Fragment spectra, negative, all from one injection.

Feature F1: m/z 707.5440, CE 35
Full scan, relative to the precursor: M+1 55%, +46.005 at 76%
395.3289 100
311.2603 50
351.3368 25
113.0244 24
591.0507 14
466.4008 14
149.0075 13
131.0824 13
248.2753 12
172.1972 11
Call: Best ion formula, uncertain: C42H75O8-. This scan alone may not settle the call. Some main peaks are unassigned, so the spectrum may be mixed. Elutes at 7.7 min.

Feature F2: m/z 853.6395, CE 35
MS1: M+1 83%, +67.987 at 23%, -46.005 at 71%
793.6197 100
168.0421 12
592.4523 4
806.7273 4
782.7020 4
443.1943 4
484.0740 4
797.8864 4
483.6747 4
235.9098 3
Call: Mass differences fit C2H4O2 to 793.6197. Best ion formula, uncertain: C48H90N2O8P-. This scan alone may not settle the call. Confidence 0.85. Elutes at 7.7 min.

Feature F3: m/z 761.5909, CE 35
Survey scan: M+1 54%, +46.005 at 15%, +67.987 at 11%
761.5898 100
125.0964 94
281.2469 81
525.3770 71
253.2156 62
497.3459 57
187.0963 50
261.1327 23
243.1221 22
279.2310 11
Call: Assigned ions: 281.2469 C18H33O2-, 125.0964 C8H13O-. Best ion formula, uncertain: C46H81O8-. Elutes at 7.7 min.

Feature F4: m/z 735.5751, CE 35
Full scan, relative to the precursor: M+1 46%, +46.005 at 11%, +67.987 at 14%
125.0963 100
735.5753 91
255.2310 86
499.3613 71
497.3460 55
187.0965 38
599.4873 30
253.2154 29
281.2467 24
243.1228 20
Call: Assigned ions: 599.4873 C35H67O7-, 499.3613 C28H51O7-, 497.3460 C28H49O7-, 255.2310 C16H31O2-, 187.0965 C9H15O4-, 125.0963 C8H13O-. C44H79O8-; most likely C44H80O8 as [M-H]-. No structure assigned. Confidence 0.93. Elutes at 7.7 min.

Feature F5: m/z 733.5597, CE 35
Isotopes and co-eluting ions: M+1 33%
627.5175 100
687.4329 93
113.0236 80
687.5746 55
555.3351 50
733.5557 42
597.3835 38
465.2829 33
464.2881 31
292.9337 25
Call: Best ion formula, uncertain: C44H77O8-. This scan alone may not settle the call. Some main peaks are unassigned, so the spectrum may be mixed. Elutes at 7.7 min.

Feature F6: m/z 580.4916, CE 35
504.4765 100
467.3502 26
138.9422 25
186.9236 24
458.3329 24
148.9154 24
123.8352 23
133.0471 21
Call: Best ion formula, uncertain: C35H66NO5-. This scan alone may not settle the call. Some main peaks are unassigned, so the spectrum may be mixed. Elutes at 7.7 min.

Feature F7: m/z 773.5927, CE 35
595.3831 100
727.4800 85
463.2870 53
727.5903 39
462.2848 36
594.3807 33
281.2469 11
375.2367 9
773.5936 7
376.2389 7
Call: Mass differences fit CH2O2 to 727.5903. Ion formula C43H82NO10-; adduct and structure open. The selected precursor is its M+1 isotope peak. The spectrum may be mixed. Elutes at 7.7 min.

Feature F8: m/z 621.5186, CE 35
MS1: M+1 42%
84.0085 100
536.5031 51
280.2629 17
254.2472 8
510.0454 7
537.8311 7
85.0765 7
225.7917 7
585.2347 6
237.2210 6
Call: Formula candidates: C37H69N2O5- 0.45. Elutes at 7.7 min.

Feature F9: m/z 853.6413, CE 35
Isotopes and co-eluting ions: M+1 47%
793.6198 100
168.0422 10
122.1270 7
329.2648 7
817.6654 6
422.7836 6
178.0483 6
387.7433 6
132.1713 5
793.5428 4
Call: Mass differences fit C2H4O2 to 793.6198. Tentatively the lipid PE-Cer 44:4;O2 (C46H87N2O6P, [M+CH3COO]-). This scan alone may not settle the call. Confidence 0.69. Elutes at 7.7 min.

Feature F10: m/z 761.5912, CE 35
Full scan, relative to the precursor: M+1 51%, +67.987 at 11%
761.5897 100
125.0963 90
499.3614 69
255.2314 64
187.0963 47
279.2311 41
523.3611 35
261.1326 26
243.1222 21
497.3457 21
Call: Fragments: 499.3614 C28H51O7-, 255.2314 C16H31O2-, 125.0963 C8H13O-. Best ion formula, uncertain: C46H81O8-. Elutes at 7.8 min.

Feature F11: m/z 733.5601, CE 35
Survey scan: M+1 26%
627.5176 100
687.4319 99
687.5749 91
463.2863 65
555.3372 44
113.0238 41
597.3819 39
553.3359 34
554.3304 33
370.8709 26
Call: Best ion formula, uncertain: C44H77O8-. This scan alone may not settle the call. Some main peaks are unassigned, so the spectrum may be mixed. Elutes at 7.8 min.

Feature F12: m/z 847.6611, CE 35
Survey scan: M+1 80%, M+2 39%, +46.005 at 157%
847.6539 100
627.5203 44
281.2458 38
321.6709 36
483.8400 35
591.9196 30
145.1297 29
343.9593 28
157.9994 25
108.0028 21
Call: Best ion formula, uncertain: C46H92N2O9P-. This scan alone may not settle the call. Elutes at 7.8 min.

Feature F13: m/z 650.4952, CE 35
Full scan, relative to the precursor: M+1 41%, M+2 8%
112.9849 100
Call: Tentatively the lipid Cer 34:1;O2 (C34H67NO3, [M+CF3COO]-). Another ion of the same compound would help confirm this. Confidence 0.54. Elutes at 7.8 min.

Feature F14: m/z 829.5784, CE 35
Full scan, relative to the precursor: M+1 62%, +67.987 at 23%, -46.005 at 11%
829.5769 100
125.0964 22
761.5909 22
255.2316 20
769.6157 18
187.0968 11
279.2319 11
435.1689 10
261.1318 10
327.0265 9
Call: Best ion formula, uncertain: C47H82NaO10-. Another ion of the same compound would help confirm this. Confidence 0.54. Elutes at 7.8 min.

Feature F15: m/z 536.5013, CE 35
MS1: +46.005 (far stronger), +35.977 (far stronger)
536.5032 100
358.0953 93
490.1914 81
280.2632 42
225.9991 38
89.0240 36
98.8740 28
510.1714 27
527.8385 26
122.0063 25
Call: Best ion formula, uncertain: C34H66NO3-. This scan alone may not settle the call. Some main peaks are unassigned, so the spectrum may be mixed. Elutes at 7.8 min.

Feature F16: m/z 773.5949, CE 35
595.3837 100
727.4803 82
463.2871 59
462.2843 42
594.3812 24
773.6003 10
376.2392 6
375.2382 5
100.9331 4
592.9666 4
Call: Best ion formula, uncertain: C43H82NO10-. The selected precursor is its M+1 isotope peak. The spectrum may be mixed. Elutes at 7.8 min.

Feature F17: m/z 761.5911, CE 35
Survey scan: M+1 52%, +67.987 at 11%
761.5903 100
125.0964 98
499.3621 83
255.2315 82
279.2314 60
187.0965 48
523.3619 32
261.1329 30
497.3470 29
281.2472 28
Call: Main product ions: 499.3621 C28H51O7-, 125.0964 C8H13O-. Best ion formula, uncertain: C46H81O8-. Elutes at 7.8 min.

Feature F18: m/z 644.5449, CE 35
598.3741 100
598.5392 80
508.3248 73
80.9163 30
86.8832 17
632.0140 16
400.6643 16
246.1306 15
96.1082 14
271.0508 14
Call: Mass differences fit CH2O2 to 598.5392. Ion formula C37H74NO7-; adduct and structure open. Some main peaks are unassigned, so the spectrum may be mixed. Elutes at 7.8 min.

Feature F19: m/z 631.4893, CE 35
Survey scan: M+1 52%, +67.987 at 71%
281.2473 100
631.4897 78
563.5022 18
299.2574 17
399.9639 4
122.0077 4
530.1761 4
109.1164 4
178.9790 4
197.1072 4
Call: [M-H+HCOONa]- of C36H68O4; a weak lead is 12-hydroxy stearic acid-C18:1, CCCCCCCCC=CCCCCCCCC(=O)OC(CCCCCC)CCCCCCCCCCC(=O)O or something close to it. Class: Fatty Acyls. Another ion of the same compound would help confirm this. Confidence 0.66. Elutes at 7.8 min.

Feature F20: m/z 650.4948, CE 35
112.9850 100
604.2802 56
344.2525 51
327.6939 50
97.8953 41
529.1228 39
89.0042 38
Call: Tentatively the lipid Cer 34:1;O2 (C34H67NO3, [M+CF3COO]-). Another ion of the same compound would help confirm this. Confidence 0.54. The spectrum may be mixed. Elutes at 7.8 min.

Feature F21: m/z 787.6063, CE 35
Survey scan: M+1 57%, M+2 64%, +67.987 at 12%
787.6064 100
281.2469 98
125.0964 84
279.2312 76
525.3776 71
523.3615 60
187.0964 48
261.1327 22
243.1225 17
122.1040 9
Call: Assigned ions: 525.3776 C30H53O7-, 523.3615 C30H51O7-, 281.2469 C18H33O2-, 279.2312 C18H31O2-, 187.0964 C9H15O4-, 125.0964 C8H13O-. Best ion formula, uncertain: C48H83O8-. Elutes at 7.9 min.

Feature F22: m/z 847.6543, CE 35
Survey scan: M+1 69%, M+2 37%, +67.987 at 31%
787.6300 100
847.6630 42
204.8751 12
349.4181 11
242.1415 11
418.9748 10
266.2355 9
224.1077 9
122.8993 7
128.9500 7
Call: Mass differences fit C2H4O2 to 787.6300. Likely the lipid SM 40:1;O3 (C45H91N2O7P, [M+HCOO]-). This scan alone may not settle the call. Confidence 0.73. Elutes at 7.9 min.

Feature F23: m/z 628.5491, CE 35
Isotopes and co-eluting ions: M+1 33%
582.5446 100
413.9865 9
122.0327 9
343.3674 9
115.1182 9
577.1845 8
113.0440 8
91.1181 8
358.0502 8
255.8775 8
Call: Mass differences fit CH2O2 to 582.5446. Best ion formula, uncertain: C37H74NO6-. Confidence 0.74. Elutes at 7.9 min.

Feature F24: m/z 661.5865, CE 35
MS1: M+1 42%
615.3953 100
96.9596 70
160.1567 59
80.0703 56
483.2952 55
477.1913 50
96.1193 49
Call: Reads as inorganic or metal-containing ion. This scan alone may not settle the call. Confidence 0.78. Elutes at 7.9 min.

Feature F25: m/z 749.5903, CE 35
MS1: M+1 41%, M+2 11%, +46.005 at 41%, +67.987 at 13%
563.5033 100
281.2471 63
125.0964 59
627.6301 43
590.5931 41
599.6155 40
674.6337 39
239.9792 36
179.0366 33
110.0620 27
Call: C45H81O8-; most likely C45H82O8 as [M-H]-. No structure assigned. This scan alone may not settle the call. Confidence 0.91. Elutes at 7.9 min.

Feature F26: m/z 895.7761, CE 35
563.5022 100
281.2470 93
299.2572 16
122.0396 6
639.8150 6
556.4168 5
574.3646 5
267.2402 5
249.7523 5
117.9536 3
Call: Fragment formulas: 563.5022 C36H67O4-, 299.2572 C18H35O3-, 281.2470 C18H33O2-. Best ion formula, uncertain: C58H103O6-. The spectrum may be mixed. Elutes at 7.9 min.

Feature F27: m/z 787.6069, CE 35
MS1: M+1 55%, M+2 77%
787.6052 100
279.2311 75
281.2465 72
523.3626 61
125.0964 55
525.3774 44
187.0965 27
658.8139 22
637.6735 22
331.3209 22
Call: Best ion formula, uncertain: C48H83O8-. Elutes at 7.9 min.

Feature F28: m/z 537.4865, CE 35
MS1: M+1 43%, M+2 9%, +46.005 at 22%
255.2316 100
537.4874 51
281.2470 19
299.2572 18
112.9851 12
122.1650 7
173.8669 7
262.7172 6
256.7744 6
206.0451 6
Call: [M-H]- of C34H66O4; a weak lead is Hexadecanoyl-11-hydroxyoctadecanoate ester, CCCCCCCCCCCCCCCC(=O)OC(CCCCCCC)CCCCCCCCCC(=O)O or something close to it. This scan alone may not settle the call. Confidence 0.52. Elutes at 7.9 min.
Possible structures for C34H66O4 [M-H]- (probability): 16-hexadecanoyloxyoctadecanoic acid, CCCCCCCCCCCCCCCC(=O)OC(CC)CCCCCCCCCCCCCCC(=O)O (0.14); Hexadecanoyl-8-hydroxyoctadecanoate ester, CCCCCCCCCCCCCCCC(=O)OC(CCCCCCCCCC)CCCCCCC(=O)O (0.13); 13-PAHSA, CCCCCCCCCCCCCCCC(=O)OC(CCCCC)CCCCCCCCCCCC(=O)O (0.12); Hexadecanoyl-11-hydroxyoctadecanoate ester, CCCCCCCCCCCCCCCC(=O)OC(CCCCCCC)CCCCCCCCCC(=O)O (0.09); Hexadecanoyl-10-hydroxyoctadecanoate ester, CCCCCCCCCCCCCCCC(=O)OC(CCCCCCCC)CCCCCCCCC(=O)O (0.08); other (0.44)

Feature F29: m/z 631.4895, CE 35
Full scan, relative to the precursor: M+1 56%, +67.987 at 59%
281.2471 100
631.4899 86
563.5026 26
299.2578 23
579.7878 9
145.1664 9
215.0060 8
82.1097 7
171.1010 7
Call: Likely FAHFA 36:1, CCCCCCCCC=CCCCCCCCC(=O)OC(CCCCCCCCC)CCCCCCCC(=O)O or a close isomer (C36H68O4, [M-H+HCOONa]-). Class: Fatty Acyls. Another ion of the same compound would help confirm this. Confidence 0.79. Elutes at 7.9 min.

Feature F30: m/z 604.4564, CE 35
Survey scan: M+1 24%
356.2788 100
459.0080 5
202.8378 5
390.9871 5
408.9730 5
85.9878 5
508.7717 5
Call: Formula candidates: C36H62NO6- 0.43. Elutes at 7.9 min.

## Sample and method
Instrument: Obitrap ID-X Tribrid
Run type: pooled QC
Method: HILIC, negative ESI, metabolomics
Sample metadata: material: Bone
Data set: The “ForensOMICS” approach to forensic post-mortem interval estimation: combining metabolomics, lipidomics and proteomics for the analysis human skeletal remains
